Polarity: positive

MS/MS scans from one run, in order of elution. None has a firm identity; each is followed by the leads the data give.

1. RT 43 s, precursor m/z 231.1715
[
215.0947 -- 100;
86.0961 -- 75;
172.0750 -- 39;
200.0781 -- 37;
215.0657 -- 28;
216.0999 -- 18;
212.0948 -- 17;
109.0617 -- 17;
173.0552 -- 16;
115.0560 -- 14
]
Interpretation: Composition C11H23N2O3+; not identified further. This scan alone may not settle the call.

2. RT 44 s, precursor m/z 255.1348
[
175.1233 -- 100 C11H15N2+ (CH4O4 lost);
148.1113 -- 38 C10H14N+;
237.1220 -- 18 C12H17N2O3+ (H2O lost);
219.1130 -- 15 C12H15N2O2+ (2 H2O lost);
82.0637 -- 12;
163.1246 -- 8;
191.1188 -- 8 C11H15N2O+ (CH2O2 + H2O lost);
167.0738 -- 7;
109.0650 -- 7 C7H9O+;
101.0633 -- 6
]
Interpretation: [M+H]+ of C12H18N2O4; best candidate, uncertain: pyrraline, NC(CCCCn1c(C=O)ccc1CO)C(=O)O. Class: Carboxylic acids and derivatives. (p = 0.62).
Structure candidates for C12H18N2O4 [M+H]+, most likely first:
- 62% pyrraline, NC(CCCCn1c(C=O)ccc1CO)C(=O)O
- 3% NCCCCC(C(=O)O)n1c(C=O)ccc1CO (in silico)
- 35% something else

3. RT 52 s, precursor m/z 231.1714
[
86.0957 -- 100 C5H12N+;
231.1686 -- 15 C11H23N2O3+ precursor;
180.0696 -- 13;
208.0187 -- 12;
185.1637 -- 10 C10H21N2O+ (CH2O2 lost);
204.0210 -- 9;
208.0574 -- 9;
87.0978 -- 9;
147.1182 -- 8;
150.9304 -- 7
]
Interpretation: Likely ValylIsoleucine, CCC(C)C(NC(=O)C(N)C(C)C)C(=O)O or a close isomer (C11H22N2O3, [M+H]+). Class: Carboxylic acids and derivatives. This scan alone may not settle the call. (p = 0.72)

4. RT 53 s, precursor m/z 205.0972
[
188.0714 -- 100 C11H10NO2+ (NH3 lost);
118.0622 -- 21;
182.0324 -- 11;
135.0009 -- 11;
189.0705 -- 10;
144.0793 -- 9;
132.0825 -- 9;
178.9633 -- 9;
179.9734 -- 8;
149.0735 -- 8
]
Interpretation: Likely Tryptophan, NC(Cc1c[nH]c2ccccc12)C(=O)O (C11H12N2O2, [M+H]+). This scan alone may not settle the call. (p = 0.87).
Structure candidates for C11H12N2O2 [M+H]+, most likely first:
- 87% Tryptophan, NC(Cc1c[nH]c2ccccc12)C(=O)O
- 13% something else

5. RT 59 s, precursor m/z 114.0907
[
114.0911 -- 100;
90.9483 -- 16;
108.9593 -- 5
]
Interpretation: Composition C6H12NO+; not identified further. This scan alone may not settle the call.

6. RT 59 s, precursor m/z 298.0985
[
136.0622 -- 100 C5H6N5+;
298.1000 -- 11 C11H16N5O3S+ precursor;
85.1015 -- 11 C6H13+;
137.0631 -- 10;
237.0264 -- 9;
228.0929 -- 8;
257.2547 -- 8;
182.0102 -- 7;
166.0497 -- 7 C8H8NO3+;
296.1512 -- 6
]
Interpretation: Tentatively 5'-methylthioadenosine, CSCC1OC(n2cnc3c(N)ncnc32)C(O)C1O or a related isomer (C11H15N5O3S, [M+H]+). This scan alone may not settle the call. (p = 0.65).
Structure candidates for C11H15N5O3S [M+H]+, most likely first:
- 27% 5'-methylthioadenosine, CSCC1OC(n2cnc3c(N)ncnc32)C(O)C1O
- 73% something else

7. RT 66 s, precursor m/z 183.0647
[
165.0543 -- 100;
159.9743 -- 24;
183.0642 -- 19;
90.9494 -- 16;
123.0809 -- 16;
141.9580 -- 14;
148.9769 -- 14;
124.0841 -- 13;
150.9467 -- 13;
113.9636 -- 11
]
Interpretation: Ion C9H11O4+, likely [M+H]+ of C9H10O4; structure open.

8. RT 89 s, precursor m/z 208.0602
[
162.0539 -- 100 C9H8NO2+ (CH2O2 lost);
190.0525 -- 17;
208.0600 -- 14 C10H10NO4+ precursor;
163.0586 -- 8;
148.0408 -- 6;
159.9721 -- 4;
175.0867 -- 4;
117.0674 -- 3;
191.0493 -- 3;
124.0417 -- 3
]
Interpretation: Ion C10H10NO4+, likely [M+H]+ of C10H9NO4; structure open. This scan alone may not settle the call. (p = 0.92)

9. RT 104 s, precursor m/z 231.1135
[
158.0969 -- 100 C11H12N+ (C2H3NO2 lost);
231.1109 -- 67 C13H15N2O2+ precursor;
214.0849 -- 48 C13H12NO2+ (NH3 lost);
188.0705 -- 27 C11H10NO2+ (C2H5N lost);
215.0919 -- 14;
155.0647 -- 14;
159.1022 -- 14;
143.0709 -- 13;
156.0831 -- 13;
115.0504 -- 12 C4H7N2O2+
]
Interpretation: Likely Tetrahydroharman-3-carboxylic acid, CC1NC(C(=O)O)Cc2c1[nH]c1ccccc21 (C13H14N2O2, [M+H]+). Class: Harmala alkaloids. This scan alone may not settle the call. (p = 0.79).
Structure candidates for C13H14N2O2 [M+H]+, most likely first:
- 79% Tetrahydroharman-3-carboxylic acid, CC1NC(C(=O)O)Cc2c1[nH]c1ccccc21
- 21% something else

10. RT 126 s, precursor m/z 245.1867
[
245.1856 -- 100 C12H25N2O3+ precursor;
86.0954 -- 89 C5H12N+;
132.1010 -- 25 C6H14NO2+;
198.0933 -- 14;
233.0469 -- 14;
127.0386 -- 14 C6H7O3+;
196.0441 -- 14;
140.9724 -- 12;
163.0756 -- 11;
224.1175 -- 10
]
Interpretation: Ion C12H25N2O3+, likely [M+H]+ of C12H24N2O3; structure open. (p = 0.85).
Structure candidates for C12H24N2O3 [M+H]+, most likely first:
- 9% Leucylleucine, CC(C)CC(N)C(=O)NC(CC(C)C)C(=O)O
- 6% H-Leu-Ile-OH, CCC(C)C(NC(=O)C(N)CC(C)C)C(=O)O
- 3% 4-methyl-2-(pentylcarbamoylamino)pentanoic acid, CCCCCNC(=O)NC(CC(C)C)C(=O)O
- 82% something else

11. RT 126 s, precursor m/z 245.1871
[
86.0959 -- 100 C5H12N+;
245.1839 -- 15 C12H25N2O3+ precursor;
199.1785 -- 14;
158.9948 -- 9;
88.1008 -- 8;
142.9933 -- 8;
201.0115 -- 8;
132.1021 -- 7 C6H14NO2+;
84.0849 -- 7;
158.0903 -- 5
]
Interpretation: Ion C12H25N2O3+, likely [M+H]+ of C12H24N2O3; structure open. Class: Carboxylic acids and derivatives. This scan alone may not settle the call. (p = 0.84).
Structure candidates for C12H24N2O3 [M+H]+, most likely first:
- 30% Leucylleucine, CC(C)CC(N)C(=O)NC(CC(C)C)C(=O)O
- 11% H-Leu-Ile-OH, CCC(C)C(NC(=O)C(N)CC(C)C)C(=O)O
- 6% H-Ile-Leu-OH, CCC(C)C(N)C(=O)NC(CC(C)C)C(=O)O
- 53% something else

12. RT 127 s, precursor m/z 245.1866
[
86.0973 -- 100 C5H12N+;
107.0700 -- 13 C4H11O3+;
197.0957 -- 13;
147.1121 -- 12 C6H15N2O2+ (C6H10O lost);
178.0357 -- 12;
87.0997 -- 11;
180.9492 -- 10;
125.1320 -- 10 C9H17+;
123.1144 -- 10;
140.0737 -- 10
]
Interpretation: Tentatively Leucylleucine, CC(C)CC(N)C(=O)NC(CC(C)C)C(=O)O or a related isomer (C12H24N2O3, [M+H]+). Class: Carboxylic acids and derivatives. (p = 0.55).
Structure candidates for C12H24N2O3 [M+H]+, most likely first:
- 16% Leucylleucine, CC(C)CC(N)C(=O)NC(CC(C)C)C(=O)O
- 5% H-Leu-Ile-OH, CCC(C)C(NC(=O)C(N)CC(C)C)C(=O)O
- 79% something else

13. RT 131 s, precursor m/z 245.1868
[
86.0961 -- 100 C5H12N+;
245.1834 -- 29 C12H25N2O3+ precursor;
221.1005 -- 22;
124.1219 -- 14;
149.0271 -- 13;
186.1479 -- 13 C10H20NO2+ (C2H5NO lost);
183.1750 -- 12;
124.0748 -- 9 C7H10NO+;
105.0691 -- 8 C8H9+;
217.1881 -- 8
]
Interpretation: Ion C12H25N2O3+, likely [M+H]+ of C12H24N2O3; structure open. Class: Carboxylic acids and derivatives. This scan alone may not settle the call. (p = 0.81)

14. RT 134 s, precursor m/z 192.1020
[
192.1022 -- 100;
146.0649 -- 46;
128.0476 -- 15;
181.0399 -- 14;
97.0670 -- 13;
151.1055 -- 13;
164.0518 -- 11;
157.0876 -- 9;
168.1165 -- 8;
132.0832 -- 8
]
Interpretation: Best ion formula, uncertain: C11H14NO2+. Much of the strong signal is not assigned to this ion.

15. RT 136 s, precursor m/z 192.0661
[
146.0601 -- 100 C9H8NO+ (CH2O2 lost);
174.0552 -- 33 C10H8NO2+ (H2O lost);
192.0657 -- 15 C10H10NO3+ precursor;
128.0488 -- 9 C9H6N+ (CH2O2 + H2O lost);
147.0632 -- 8;
132.0444 -- 4 C8H6NO+ from *C1C(O)=Nc2ccccc21;
175.0628 -- 3;
129.0481 -- 1
]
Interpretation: Likely (2-oxo-2,3-dihydro-1H-indol-3-yl)acetic acid, O=C(O)CC1C(O)=Nc2ccccc21 (C10H9NO3, [M+H]+). (p = 0.78).
Structure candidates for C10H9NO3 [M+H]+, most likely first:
- 78% (2-oxo-2,3-dihydro-1H-indol-3-yl)acetic acid, O=C(O)CC1C(O)=Nc2ccccc21
- 3% 4-hydroxy-1,2-dihydroquinoline-2-carboxylic acid, O=C(O)C1C=C(O)c2ccccc2N1
- 19% something else

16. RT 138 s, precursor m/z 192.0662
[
146.0600 -- 100 C9H8NO+ (CH2O2 lost);
174.0549 -- 37 C10H8NO2+ (H2O lost);
192.0661 -- 15 C10H10NO3+ precursor;
147.0637 -- 10;
128.0486 -- 7 C9H6N+ (CH2O2 + H2O lost);
132.0444 -- 5 C8H6NO+ from *C1C(O)=Nc2ccccc21;
175.0579 -- 3;
118.0660 -- 2
]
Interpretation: Likely (2-oxo-2,3-dihydro-1H-indol-3-yl)acetic acid, O=C(O)CC1C(O)=Nc2ccccc21 (C10H9NO3, [M+H]+). Class: Indoles and derivatives. (p = 0.78).
Structure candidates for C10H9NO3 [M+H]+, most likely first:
- 78% (2-oxo-2,3-dihydro-1H-indol-3-yl)acetic acid, O=C(O)CC1C(O)=Nc2ccccc21
- 3% 4-hydroxy-1,2-dihydroquinoline-2-carboxylic acid, O=C(O)C1C=C(O)c2ccccc2N1
- 19% something else

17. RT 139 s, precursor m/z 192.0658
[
146.0592 -- 100 C9H8NO+ (CH2O2 lost);
192.0672 -- 23 C10H10NO3+ precursor;
174.0573 -- 13;
131.0675 -- 11;
147.0663 -- 10;
155.0614 -- 9;
91.0546 -- 8 C7H7+ benzyl/tropylium;
103.0527 -- 8;
189.0061 -- 8;
90.9482 -- 8
]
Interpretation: Likely (2-oxo-2,3-dihydro-1H-indol-3-yl)acetic acid, O=C(O)CC1C(O)=Nc2ccccc21 (C10H9NO3, [M+H]+). Class: Indoles and derivatives. This scan alone may not settle the call. (p = 0.73).
Structure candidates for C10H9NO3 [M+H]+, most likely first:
- 73% (2-oxo-2,3-dihydro-1H-indol-3-yl)acetic acid, O=C(O)CC1C(O)=Nc2ccccc21
- 3% 4-hydroxy-1,2-dihydroquinoline-2-carboxylic acid, O=C(O)C1C=C(O)c2ccccc2N1
- 24% something else

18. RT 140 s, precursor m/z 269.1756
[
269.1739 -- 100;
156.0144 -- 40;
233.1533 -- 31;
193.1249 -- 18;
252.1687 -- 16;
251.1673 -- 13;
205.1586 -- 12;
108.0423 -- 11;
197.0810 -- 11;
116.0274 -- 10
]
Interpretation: Best ion formula, uncertain: C15H25O4+.

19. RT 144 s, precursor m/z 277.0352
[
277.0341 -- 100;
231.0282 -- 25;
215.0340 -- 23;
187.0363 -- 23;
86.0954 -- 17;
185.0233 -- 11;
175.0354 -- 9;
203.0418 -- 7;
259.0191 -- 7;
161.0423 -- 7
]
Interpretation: Mass differences fit CH2O2 to 231.0282.

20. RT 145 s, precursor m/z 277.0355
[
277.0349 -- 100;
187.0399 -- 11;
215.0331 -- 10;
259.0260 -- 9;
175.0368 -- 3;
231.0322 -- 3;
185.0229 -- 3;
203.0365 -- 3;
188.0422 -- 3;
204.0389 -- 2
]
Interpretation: Best ion formula, uncertain: C13H9O7+.

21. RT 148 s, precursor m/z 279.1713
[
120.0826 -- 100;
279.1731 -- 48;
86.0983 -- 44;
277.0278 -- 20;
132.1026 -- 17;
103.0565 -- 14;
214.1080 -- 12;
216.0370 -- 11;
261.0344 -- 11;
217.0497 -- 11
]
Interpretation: Ion C15H23N2O3+, likely [M+H]+ of C15H22N2O3; structure open. Much of the strong signal is not assigned to this ion.

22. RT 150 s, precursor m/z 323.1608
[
182.0812 -- 100 C9H12NO3+;
164.0709 -- 52 C9H10NO2+;
124.0762 -- 10 C7H10NO+;
183.0847 -- 9;
136.0732 -- 8;
83.0834 -- 3;
321.1740 -- 3;
125.0787 -- 2;
165.0645 -- 2;
178.0472 -- 2
]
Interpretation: Best ion formula, uncertain: C16H23N2O5+. (p = 0.51)

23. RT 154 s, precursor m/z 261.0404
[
261.0403 -- 100 C13H9O6+ precursor;
199.0387 -- 26 C12H7O3+ (CH2O3 lost);
171.0432 -- 25 C11H7O2+ (C2H2O4 lost);
200.0415 -- 5;
115.0561 -- 5;
131.0463 -- 4;
215.0698 -- 4;
243.0313 -- 4;
172.0441 -- 3;
158.9953 -- 3
]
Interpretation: Ion C13H9O6+, likely [M+H]+ of C13H8O6; structure open. (p = 0.83).
Structure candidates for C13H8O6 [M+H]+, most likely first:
- 25% Urolithin D, O=c1oc2c(O)c(O)ccc2c2cc(O)c(O)cc12
- 4% naphthalene-1,4,5-tricarboxylic acid, O=C(O)c1ccc(C(=O)O)c2c(C(=O)O)cccc12
- 3% benzo[g][1,3]benzodioxole-5,6-dicarboxylic acid, O=C(O)c1cccc2c3c(cc(C(=O)O)c12)OCO3
- 68% something else

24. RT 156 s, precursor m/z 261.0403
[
261.0402 -- 100 C13H9O6+ precursor;
171.0432 -- 19 C11H7O2+ (C2H2O4 lost);
199.0377 -- 11 C12H7O3+ (CH2O3 lost);
215.0353 -- 4;
115.0533 -- 4 C9H7+;
243.0346 -- 3;
214.0288 -- 3;
200.0425 -- 2;
131.0516 -- 2;
244.0323 -- 2
]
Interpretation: Ion C13H9O6+, likely [M+H]+ of C13H8O6; structure open. (p = 0.83).
Structure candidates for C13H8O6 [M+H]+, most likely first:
- 7% Urolithin D, O=c1oc2c(O)c(O)ccc2c2cc(O)c(O)cc12
- 4% naphthalene-1,4,5-tricarboxylic acid, O=C(O)c1ccc(C(=O)O)c2c(C(=O)O)cccc12
- 89% something else

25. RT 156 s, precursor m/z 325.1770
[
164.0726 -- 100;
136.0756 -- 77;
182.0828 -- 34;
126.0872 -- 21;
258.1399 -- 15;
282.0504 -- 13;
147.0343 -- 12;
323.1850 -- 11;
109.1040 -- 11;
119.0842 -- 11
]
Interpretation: Best ion formula, uncertain: C16H25N2O5+. This scan alone may not settle the call. Much of the strong signal is not assigned to this ion.

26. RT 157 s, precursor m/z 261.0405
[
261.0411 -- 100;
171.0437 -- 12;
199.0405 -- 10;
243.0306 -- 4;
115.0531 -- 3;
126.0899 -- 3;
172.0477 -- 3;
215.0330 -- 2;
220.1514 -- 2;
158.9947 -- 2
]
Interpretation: Ion C13H9O6+, likely [M+H]+ of C13H8O6; structure open.

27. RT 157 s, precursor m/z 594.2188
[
165.0918 -- 100 C10H13O2+;
161.0965 -- 82 C11H13O+;
207.1021 -- 61 C12H15O3+;
146.0607 -- 48 C9H8NO+;
189.0918 -- 47 C12H13O2+;
137.0934 -- 29;
387.1663 -- 27 C18H27O9+;
179.1060 -- 26 C11H15O2+;
208.0663 -- 16;
225.1246 -- 16
]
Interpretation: Likely CC(=CC=CCC(C)C(O)CC(=O)O)C(=O)OCC1OC(OC2(C(=O)O)CC(=O)Nc3ccccc32)C(O)C(O)C1O or a close isomer (C28H35NO13, [M+H]+). (p = 0.70).
Structure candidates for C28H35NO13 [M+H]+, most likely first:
- 70% CC(=CC=CCC(C)C(O)CC(=O)O)C(=O)OCC1OC(OC2(C(=O)O)CC(=O)Nc3ccccc32)C(O)C(O)C1O
- 30% something else

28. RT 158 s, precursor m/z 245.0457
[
245.0451 -- 100 C13H9O5+ precursor;
155.0501 -- 21 C11H7O+ (C2H2O4 lost);
183.0445 -- 11 C12H7O2+ (CH2O3 lost);
227.0350 -- 5 C13H7O4+ (H2O lost);
171.0419 -- 3;
173.0586 -- 2 C11H9O2+ (C2O3 lost);
201.0572 -- 2;
199.0338 -- 2;
156.0510 -- 2;
115.0556 -- 2
]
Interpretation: Likely Urolithin C, O=c1oc2cc(O)ccc2c2cc(O)c(O)cc12 or a close isomer (C13H8O5, [M+H]+). Class: Coumarins and derivatives. (p = 0.80).
Structure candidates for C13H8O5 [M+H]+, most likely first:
- 38% Urolithin C, O=c1oc2cc(O)ccc2c2cc(O)c(O)cc12
- 5% 4,9,10-trihydroxybenzo[c]chromen-6-one, O=c1oc2c(O)cccc2c2c(O)c(O)ccc12
- 57% something else

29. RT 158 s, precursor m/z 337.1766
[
182.0815 -- 100 C9H12NO3+;
164.0743 -- 81;
136.0737 -- 44;
183.0811 -- 21 C13H11O+;
237.0583 -- 19;
194.0882 -- 16;
188.1431 -- 15 C13H18N+;
176.0666 -- 15;
305.1287 -- 15;
81.0561 -- 14
]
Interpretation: Ion C17H25N2O5+, likely [M+H]+ of C17H24N2O5; structure open. This scan alone may not settle the call. (p = 0.76)

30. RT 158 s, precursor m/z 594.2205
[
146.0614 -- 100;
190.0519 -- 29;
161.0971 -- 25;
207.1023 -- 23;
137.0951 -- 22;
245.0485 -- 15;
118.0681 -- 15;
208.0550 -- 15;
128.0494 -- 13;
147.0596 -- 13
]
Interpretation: Best ion formula, uncertain: C28H36NO13+. This scan alone may not settle the call.

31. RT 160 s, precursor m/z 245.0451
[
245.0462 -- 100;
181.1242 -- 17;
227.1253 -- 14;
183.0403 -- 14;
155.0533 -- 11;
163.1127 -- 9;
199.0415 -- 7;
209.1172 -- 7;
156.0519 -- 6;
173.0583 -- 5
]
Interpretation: Best ion formula, uncertain: C13H9O5+. This scan alone may not settle the call.

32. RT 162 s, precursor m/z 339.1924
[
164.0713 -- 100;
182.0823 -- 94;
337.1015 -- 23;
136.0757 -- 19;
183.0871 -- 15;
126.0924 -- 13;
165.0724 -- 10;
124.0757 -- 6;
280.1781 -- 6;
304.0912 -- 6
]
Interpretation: Best ion formula, uncertain: C17H27N2O5+. This scan alone may not settle the call.

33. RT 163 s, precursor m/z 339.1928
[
182.0813 -- 100 C9H12NO3+;
164.0727 -- 62;
337.1047 -- 14;
183.0836 -- 12;
136.0745 -- 11 C8H10NO+;
299.1973 -- 6;
202.0776 -- 6;
290.9681 -- 5;
85.0648 -- 5 C5H9O+;
311.2241 -- 5
]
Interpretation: Best ion formula, uncertain: C17H27N2O5+. This scan alone may not settle the call. (p = 0.73)

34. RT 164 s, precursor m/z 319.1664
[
148.0760 -- 100 C9H10NO+;
194.0814 -- 88 C10H12NO3+;
166.0862 -- 87 C9H12NO2+;
273.1583 -- 41 C16H21N2O2+ (CH2O2 lost);
301.1562 -- 39 C17H21N2O3+ (H2O lost);
291.1705 -- 18 C16H23N2O3+ (CO lost);
319.1635 -- 15 C17H23N2O4+ precursor;
149.0807 -- 14;
106.0626 -- 13;
167.0888 -- 11
]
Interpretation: Ion C17H23N2O4+, likely [M+H]+ of C17H22N2O4; structure open. (p = 0.90)
